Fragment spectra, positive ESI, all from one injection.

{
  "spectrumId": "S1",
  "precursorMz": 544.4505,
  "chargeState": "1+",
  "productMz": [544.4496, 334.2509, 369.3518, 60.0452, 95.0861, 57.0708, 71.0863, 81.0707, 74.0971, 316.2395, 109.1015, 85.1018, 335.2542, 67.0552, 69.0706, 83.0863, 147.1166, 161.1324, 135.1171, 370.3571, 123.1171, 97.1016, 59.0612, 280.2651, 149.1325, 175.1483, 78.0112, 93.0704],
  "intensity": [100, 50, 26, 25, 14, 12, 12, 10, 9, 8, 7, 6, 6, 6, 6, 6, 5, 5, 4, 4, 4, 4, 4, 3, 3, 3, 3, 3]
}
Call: Candidate ion formulas, none certain: C31H63NO4P+, score 0.68. Top candidate: [M+H]+ of C31H62NO4P. Assuming C31H63NO4P+: main product ions: 334.2509 C17H37NO3P+, 280.2651 C18H34NO+, 175.1483 C13H19+, 161.1324 C12H17+, 149.1325 C11H17+, 147.1166 C11H15+, 135.1171 C10H15+, 123.1171 C9H15+, 109.1015 C8H13+, 97.1016 C7H13+, 95.0861 C7H11+, 93.0704 C7H9+, 85.1018 C6H13+, 83.0863 C6H11+, 81.0707 C6H9+, 74.0971 C4H12N+, 71.0863 C5H11+, 69.0706 C5H9+, 67.0552 C5H7+, 60.0452 C2H6NO+, 57.0708 C4H9+. Eluted at 592 s.

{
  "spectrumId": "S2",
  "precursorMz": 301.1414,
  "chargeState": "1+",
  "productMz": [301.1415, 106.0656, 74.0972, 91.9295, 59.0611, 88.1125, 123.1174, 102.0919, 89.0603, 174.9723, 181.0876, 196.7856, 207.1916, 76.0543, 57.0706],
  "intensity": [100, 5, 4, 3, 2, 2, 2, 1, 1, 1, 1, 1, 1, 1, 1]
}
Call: Fragments with one fitting formula: 123.1174 C9H15+, 106.0656 C7H8N+, 89.0603 C4H9O2+, 88.1125 C5H14N+, 74.0972 C4H12N+, 59.0611 C2H7N2+, 57.0706 C4H9+. Eluted at 592 s.

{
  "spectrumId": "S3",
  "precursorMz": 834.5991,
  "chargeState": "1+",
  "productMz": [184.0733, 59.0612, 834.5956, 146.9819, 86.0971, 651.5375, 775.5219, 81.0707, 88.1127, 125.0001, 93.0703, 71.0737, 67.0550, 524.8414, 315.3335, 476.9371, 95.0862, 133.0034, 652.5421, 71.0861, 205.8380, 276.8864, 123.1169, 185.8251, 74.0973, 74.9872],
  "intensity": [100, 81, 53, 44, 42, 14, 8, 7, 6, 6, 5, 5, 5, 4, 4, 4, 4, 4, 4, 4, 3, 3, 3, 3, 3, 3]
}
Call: Ion formula probably C46H86NNaO8P+. This scan alone may not settle the call. Estimated probability 0.89. Eluted at 593 s.
Peak formulas, by exact mass: 67.0550: C5H7+ | 81.0707: C6H9+ | 86.0971: C5H12N+ | 88.1127: C5H14N+ | 93.0703: C7H9+ | 146.9819: C2H5NaO4P+ | 834.5956: C46H86NNaO8P+ precursor

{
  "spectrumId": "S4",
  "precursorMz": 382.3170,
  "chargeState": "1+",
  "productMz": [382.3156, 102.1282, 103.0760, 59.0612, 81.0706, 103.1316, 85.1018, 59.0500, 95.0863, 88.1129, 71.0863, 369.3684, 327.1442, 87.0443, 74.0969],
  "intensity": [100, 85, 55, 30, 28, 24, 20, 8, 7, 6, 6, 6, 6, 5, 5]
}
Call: Fragments with one fitting formula: 102.1282 C6H16N+, 95.0863 C7H11+, 88.1129 C5H14N+, 87.0443 C4H7O2+, 85.1018 C6H13+, 81.0706 C6H9+, 74.0969 C4H12N+, 71.0863 C5H11+, 59.0612 C2H7N2+, 59.0500 C3H7O+. Candidate ion formulas, none certain: C20H40N5O2+, score 0.43. Eluted at 595 s.

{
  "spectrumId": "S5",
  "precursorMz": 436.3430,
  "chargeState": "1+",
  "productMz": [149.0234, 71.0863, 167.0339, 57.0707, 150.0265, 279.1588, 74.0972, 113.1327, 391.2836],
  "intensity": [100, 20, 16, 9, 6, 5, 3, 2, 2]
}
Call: Likely formula C26H42O4 ([M+NH4]+, ion C26H46NO4+). Estimated probability 0.92. Eluted at 596 s.
Structure candidates for C26H42O4 [M+NH4]+, most likely first: Dinonyl phthalate, CCCCCCCCCOC(=O)c1ccccc1C(=O)OCCCCCCCCC (0.11) | Octyl decyl phthalate, CCCCCCCCCCOC(=O)c1ccccc1C(=O)OCCCCCCCC (0.05) | 1-O-heptyl 2-O-undecyl benzene-1,2-dicarboxylate, CCCCCCCCCCCOC(=O)c1ccccc1C(=O)OCCCCCCC (0.04) | bis(2-ethylheptyl) benzene-1,2-dicarboxylate, CCCCCC(CC)COC(=O)c1ccccc1C(=O)OCC(CC)CCCCC (0.03) | none of these (0.77)
Peak formulas, by exact mass: 57.0707: C4H9+ | 71.0863: C5H11+ | 149.0234: C8H5O3+ | 167.0339: C8H7O4+ | 279.1588: C16H23O4+

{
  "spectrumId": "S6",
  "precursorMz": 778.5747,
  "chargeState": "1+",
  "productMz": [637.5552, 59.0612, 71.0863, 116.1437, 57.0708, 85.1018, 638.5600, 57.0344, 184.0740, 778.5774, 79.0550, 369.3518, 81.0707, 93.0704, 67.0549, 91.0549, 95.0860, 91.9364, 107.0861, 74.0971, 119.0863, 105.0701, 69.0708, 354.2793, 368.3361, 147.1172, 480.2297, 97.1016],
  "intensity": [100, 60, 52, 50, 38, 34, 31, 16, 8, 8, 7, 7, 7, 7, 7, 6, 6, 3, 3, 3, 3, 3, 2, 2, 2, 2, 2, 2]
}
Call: Ion formula probably C45H81NO7P+. Eluted at 599 s.

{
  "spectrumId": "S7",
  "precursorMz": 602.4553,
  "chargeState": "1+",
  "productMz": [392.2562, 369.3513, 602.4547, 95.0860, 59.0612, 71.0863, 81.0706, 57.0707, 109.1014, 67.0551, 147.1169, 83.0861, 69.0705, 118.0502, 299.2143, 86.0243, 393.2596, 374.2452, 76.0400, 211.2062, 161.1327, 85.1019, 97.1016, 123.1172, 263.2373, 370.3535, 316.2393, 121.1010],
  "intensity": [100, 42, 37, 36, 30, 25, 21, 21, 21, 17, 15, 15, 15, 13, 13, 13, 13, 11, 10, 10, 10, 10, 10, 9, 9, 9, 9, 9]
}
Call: Fragments with one fitting formula: 161.1327 C12H17+, 123.1172 C9H15+, 118.0502 C4H8NO3+, 109.1014 C8H13+, 97.1016 C7H13+, 95.0860 C7H11+, 86.0243 C3H4NO2+, 85.1019 C6H13+, 83.0861 C6H11+, 81.0706 C6H9+, 76.0400 C2H6NO2+, 71.0863 C5H11+, 69.0705 C5H9+, 67.0551 C5H7+, 59.0612 C2H7N2+, 57.0707 C4H9+. Eluted at 602 s.

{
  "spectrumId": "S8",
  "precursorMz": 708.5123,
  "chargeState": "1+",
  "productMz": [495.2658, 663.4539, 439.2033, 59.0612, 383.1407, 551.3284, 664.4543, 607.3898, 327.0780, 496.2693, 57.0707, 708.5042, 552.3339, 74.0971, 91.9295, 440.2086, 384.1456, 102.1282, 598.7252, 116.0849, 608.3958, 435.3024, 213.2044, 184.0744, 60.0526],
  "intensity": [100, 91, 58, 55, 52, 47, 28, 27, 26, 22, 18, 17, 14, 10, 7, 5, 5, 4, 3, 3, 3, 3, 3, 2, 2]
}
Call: Fragments with one fitting formula: 74.0971 C4H12N+, 59.0612 C2H7N2+, 57.0707 C4H9+. Eluted at 602 s.

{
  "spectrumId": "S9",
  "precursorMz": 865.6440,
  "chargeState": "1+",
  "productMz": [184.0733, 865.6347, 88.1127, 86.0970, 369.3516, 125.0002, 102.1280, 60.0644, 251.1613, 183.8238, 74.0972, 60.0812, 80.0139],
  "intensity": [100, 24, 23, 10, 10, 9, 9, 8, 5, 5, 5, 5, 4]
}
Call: Fragments with one fitting formula: 102.1280 C6H16N+, 88.1127 C5H14N+, 86.0970 C5H12N+. Eluted at 604 s.

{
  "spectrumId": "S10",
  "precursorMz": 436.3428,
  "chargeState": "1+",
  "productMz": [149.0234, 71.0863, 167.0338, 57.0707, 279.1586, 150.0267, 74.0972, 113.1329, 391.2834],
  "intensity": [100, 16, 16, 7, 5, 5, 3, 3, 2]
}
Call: Likely formula C26H42O4 ([M+NH4]+, ion C26H46NO4+). Estimated probability 0.93. Eluted at 605 s.
Structure candidates for C26H42O4 [M+NH4]+, most likely first: Dinonyl phthalate, CCCCCCCCCOC(=O)c1ccccc1C(=O)OCCCCCCCCC (0.11) | Octyl decyl phthalate, CCCCCCCCCCOC(=O)c1ccccc1C(=O)OCCCCCCCC (0.05) | 1-O-heptyl 2-O-undecyl benzene-1,2-dicarboxylate, CCCCCCCCCCCOC(=O)c1ccccc1C(=O)OCCCCCCC (0.04) | bis(2-ethylheptyl) benzene-1,2-dicarboxylate, CCCCCC(CC)COC(=O)c1ccccc1C(=O)OCC(CC)CCCCC (0.03) | none of these (0.77)
Peak formulas, by exact mass: 57.0707: C4H9+ | 71.0863: C5H11+ | 149.0234: C8H5O3+ | 167.0338: C8H7O4+ | 279.1586: C16H23O4+

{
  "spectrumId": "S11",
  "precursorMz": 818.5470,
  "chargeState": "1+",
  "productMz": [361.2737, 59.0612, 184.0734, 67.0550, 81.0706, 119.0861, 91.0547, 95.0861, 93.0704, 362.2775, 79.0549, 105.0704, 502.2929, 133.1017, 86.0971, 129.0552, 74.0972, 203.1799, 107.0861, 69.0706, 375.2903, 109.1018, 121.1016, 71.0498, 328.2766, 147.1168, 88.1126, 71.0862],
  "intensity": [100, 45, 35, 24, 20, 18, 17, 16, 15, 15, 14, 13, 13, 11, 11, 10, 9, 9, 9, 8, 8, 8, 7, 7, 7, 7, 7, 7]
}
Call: Fragments with one fitting formula: 133.1017 C10H13+, 121.1016 C9H13+, 119.0861 C9H11+, 109.1018 C8H13+, 107.0861 C8H11+, 105.0704 C8H9+, 95.0861 C7H11+, 93.0704 C7H9+, 91.0547 C7H7+, 88.1126 C5H14N+, 86.0971 C5H12N+, 81.0706 C6H9+, 79.0549 C6H7+, 74.0972 C4H12N+, 71.0862 C5H11+, 69.0706 C5H9+, 67.0550 C5H7+, 59.0612 C2H7N2+. Eluted at 607 s.

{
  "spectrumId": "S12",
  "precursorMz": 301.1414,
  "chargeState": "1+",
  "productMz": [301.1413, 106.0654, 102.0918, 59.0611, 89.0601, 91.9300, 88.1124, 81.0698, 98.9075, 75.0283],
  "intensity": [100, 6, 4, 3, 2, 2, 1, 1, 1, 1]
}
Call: Fragments with one fitting formula: 106.0654 C7H8N+, 89.0601 C4H9O2+, 88.1124 C5H14N+, 81.0698 C6H9+, 59.0611 C2H7N2+. Candidate ion formulas, none certain: C14H17N6O2+, score 0.10. Eluted at 613 s.

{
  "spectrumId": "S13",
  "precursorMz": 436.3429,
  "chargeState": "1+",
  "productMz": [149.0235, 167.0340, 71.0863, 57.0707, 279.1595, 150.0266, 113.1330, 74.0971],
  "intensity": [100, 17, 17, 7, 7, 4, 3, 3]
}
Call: Likely formula C26H42O4 ([M+NH4]+, ion C26H46NO4+). Estimated probability 0.93. Eluted at 614 s.
Structure candidates for C26H42O4 [M+NH4]+, most likely first: Dinonyl phthalate, CCCCCCCCCOC(=O)c1ccccc1C(=O)OCCCCCCCCC (0.11) | Octyl decyl phthalate, CCCCCCCCCCOC(=O)c1ccccc1C(=O)OCCCCCCCC (0.05) | 1-O-heptyl 2-O-undecyl benzene-1,2-dicarboxylate, CCCCCCCCCCCOC(=O)c1ccccc1C(=O)OCCCCCCC (0.04) | bis(2-ethylheptyl) benzene-1,2-dicarboxylate, CCCCCC(CC)COC(=O)c1ccccc1C(=O)OCC(CC)CCCCC (0.03) | none of these (0.77)
Peak formulas, by exact mass: 57.0707: C4H9+ | 71.0863: C5H11+ | 149.0235: C8H5O3+ | 167.0340: C8H7O4+ | 279.1595: C16H23O4+

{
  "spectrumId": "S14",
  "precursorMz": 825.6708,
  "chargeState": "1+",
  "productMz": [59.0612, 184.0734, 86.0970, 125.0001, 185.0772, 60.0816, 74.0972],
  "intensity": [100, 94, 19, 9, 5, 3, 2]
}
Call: Fragments with one fitting formula: 86.0970 C5H12N+, 59.0612 C2H7N2+. Eluted at 623 s.

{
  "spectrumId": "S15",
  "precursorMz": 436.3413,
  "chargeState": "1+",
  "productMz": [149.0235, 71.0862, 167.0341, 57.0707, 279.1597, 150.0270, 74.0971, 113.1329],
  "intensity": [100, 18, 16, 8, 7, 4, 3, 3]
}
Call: Likely formula C26H42O4 ([M+NH4]+, ion C26H46NO4+). Estimated probability 0.93. Eluted at 624 s.
Structure candidates for C26H42O4 [M+NH4]+, most likely first: Dinonyl phthalate, CCCCCCCCCOC(=O)c1ccccc1C(=O)OCCCCCCCCC (0.11) | Octyl decyl phthalate, CCCCCCCCCCOC(=O)c1ccccc1C(=O)OCCCCCCCC (0.05) | 1-O-heptyl 2-O-undecyl benzene-1,2-dicarboxylate, CCCCCCCCCCCOC(=O)c1ccccc1C(=O)OCCCCCCC (0.04) | bis(2-ethylheptyl) benzene-1,2-dicarboxylate, CCCCCC(CC)COC(=O)c1ccccc1C(=O)OCC(CC)CCCCC (0.03) | none of these (0.77)
Peak formulas, by exact mass: 57.0707: C4H9+ | 71.0862: C5H11+ | 149.0235: C8H5O3+ | 167.0341: C8H7O4+ | 279.1597: C16H23O4+

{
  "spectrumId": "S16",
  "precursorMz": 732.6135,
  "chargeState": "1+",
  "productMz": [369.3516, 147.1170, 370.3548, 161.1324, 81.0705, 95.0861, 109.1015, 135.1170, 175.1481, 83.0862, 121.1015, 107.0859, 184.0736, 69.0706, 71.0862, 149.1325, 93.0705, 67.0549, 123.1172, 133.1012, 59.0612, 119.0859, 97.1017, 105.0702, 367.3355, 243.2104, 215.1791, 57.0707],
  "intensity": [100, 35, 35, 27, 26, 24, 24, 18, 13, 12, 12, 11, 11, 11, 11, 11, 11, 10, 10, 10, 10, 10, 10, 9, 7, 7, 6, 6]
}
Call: Tentatively the lipid CE 18:1;O4 (C45H78O6, [M+NH4]+). Estimated probability 0.52. Eluted at 625 s.
Peak formulas, by exact mass: 57.0707: C4H9+ | 67.0549: C5H7+ | 69.0706: C5H9+ | 71.0862: C5H11+ | 81.0705: C6H9+ | 83.0862: C6H11+ | 93.0705: C7H9+ | 95.0861: C7H11+ | 97.1017: C7H13+ | 105.0702: C8H9+ | 107.0859: C8H11+ | 109.1015: C8H13+ | 119.0859: C9H11+ | 121.1015: C9H13+ | 123.1172: C9H15+ | 133.1012: C10H13+ | 135.1170: C10H15+ | 147.1170: C11H15+ | 149.1325: C11H17+ | 161.1324: C12H17+ | 175.1481: C13H19+ | 215.1791: C16H23+ | 243.2104: C18H27+ | 367.3355: C27H43+ | 369.3516: C27H45+

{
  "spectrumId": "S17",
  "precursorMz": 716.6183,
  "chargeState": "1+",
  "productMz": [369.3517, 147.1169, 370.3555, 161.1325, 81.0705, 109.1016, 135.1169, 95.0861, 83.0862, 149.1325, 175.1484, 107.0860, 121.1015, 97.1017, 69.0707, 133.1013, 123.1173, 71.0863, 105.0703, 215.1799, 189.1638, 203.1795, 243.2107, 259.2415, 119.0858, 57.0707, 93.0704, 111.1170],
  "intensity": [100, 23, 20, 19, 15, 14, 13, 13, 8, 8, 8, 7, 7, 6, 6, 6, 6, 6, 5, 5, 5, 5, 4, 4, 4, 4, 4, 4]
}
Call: Ion formula probably C43H83NNaO5+. Another ion of the same compound would help confirm this. Estimated probability 0.72. Eluted at 634 s.
Peak formulas, by exact mass: 69.0707: C5H9+ | 71.0863: C5H11+ | 81.0705: C6H9+ | 83.0862: C6H11+ | 95.0861: C7H11+ | 97.1017: C7H13+ | 105.0703: C8H9+ | 107.0860: C8H11+ | 109.1016: C8H13+ | 119.0858: C9H11+ | 121.1015: C9H13+ | 123.1173: C9H15+ | 133.1013: C10H13+ | 135.1169: C10H15+ | 147.1169: C11H15+ | 149.1325: C11H17+ | 161.1325: C12H17+ | 175.1484: C13H19+ | 189.1638: C14H21+ | 203.1795: C15H23+ | 215.1799: C16H23+

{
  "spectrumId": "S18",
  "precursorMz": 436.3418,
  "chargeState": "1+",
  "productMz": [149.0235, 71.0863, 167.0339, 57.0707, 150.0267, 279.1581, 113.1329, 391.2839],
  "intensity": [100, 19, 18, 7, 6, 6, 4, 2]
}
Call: Likely formula C26H42O4 ([M+NH4]+, ion C26H46NO4+). Estimated probability 0.92. Eluted at 634 s.
Structure candidates for C26H42O4 [M+NH4]+, most likely first: Dinonyl phthalate, CCCCCCCCCOC(=O)c1ccccc1C(=O)OCCCCCCCCC (0.11) | Octyl decyl phthalate, CCCCCCCCCCOC(=O)c1ccccc1C(=O)OCCCCCCCC (0.05) | 1-O-heptyl 2-O-undecyl benzene-1,2-dicarboxylate, CCCCCCCCCCCOC(=O)c1ccccc1C(=O)OCCCCCCC (0.04) | bis(2-ethylheptyl) benzene-1,2-dicarboxylate, CCCCCC(CC)COC(=O)c1ccccc1C(=O)OCC(CC)CCCCC (0.03) | none of these (0.77)
Peak formulas, by exact mass: 57.0707: C4H9+ | 71.0863: C5H11+ | 113.1329: C8H17+ | 149.0235: C8H5O3+ | 167.0339: C8H7O4+ | 279.1581: C16H23O4+

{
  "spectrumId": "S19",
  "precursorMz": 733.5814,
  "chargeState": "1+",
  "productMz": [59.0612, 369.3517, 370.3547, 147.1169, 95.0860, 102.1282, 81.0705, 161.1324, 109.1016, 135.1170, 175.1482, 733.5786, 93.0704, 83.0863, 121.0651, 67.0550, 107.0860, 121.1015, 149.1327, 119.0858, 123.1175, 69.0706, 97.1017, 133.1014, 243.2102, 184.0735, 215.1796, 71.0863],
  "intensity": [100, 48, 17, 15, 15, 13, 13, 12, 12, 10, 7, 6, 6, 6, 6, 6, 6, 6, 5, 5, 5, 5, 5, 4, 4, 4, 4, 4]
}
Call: Fragments with one fitting formula: 149.1327 C11H17+, 135.1170 C10H15+, 123.1175 C9H15+, 121.1015 C9H13+, 119.0858 C9H11+, 109.1016 C8H13+, 107.0860 C8H11+, 102.1282 C6H16N+, 95.0860 C7H11+, 93.0704 C7H9+, 83.0863 C6H11+, 81.0705 C6H9+, 67.0550 C5H7+, 59.0612 C2H7N2+. Candidate ion formulas, none certain: C40H82N2O7P+, score 0.16. Eluted at 636 s.

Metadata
Species: Homo sapiens
Preparation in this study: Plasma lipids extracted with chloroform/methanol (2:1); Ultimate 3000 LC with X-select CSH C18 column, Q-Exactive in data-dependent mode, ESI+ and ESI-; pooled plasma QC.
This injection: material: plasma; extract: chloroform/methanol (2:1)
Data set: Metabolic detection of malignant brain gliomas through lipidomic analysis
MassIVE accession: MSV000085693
